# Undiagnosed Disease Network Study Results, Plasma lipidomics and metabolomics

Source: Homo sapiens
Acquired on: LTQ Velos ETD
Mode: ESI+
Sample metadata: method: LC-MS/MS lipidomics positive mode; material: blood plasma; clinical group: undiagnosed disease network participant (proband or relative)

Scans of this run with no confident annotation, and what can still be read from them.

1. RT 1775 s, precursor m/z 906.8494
strong (>30%): 577.6320 [C40H81O+] 605.6781 607.6605 633.6957 [C44H89O+]
medium (5-30%): 889.8875
weak (<5%): 579.6290 606.3297 635.6625
ID: Ion formula probably C57H112NO6+. (p = 0.76)

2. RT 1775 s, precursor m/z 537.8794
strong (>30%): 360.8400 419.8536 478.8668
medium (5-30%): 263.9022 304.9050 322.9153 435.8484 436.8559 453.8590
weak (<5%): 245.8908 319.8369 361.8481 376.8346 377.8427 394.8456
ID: Reads as inorganic or metal-containing ion. (p = 0.80)

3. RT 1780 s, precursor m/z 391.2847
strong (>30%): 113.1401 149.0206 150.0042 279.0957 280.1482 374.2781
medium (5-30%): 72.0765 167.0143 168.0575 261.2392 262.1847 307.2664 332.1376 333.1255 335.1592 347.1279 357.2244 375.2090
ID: Ion formula probably C24H39O4+. This scan alone may not settle the call. Some main peaks are unassigned, so the spectrum may be mixed.
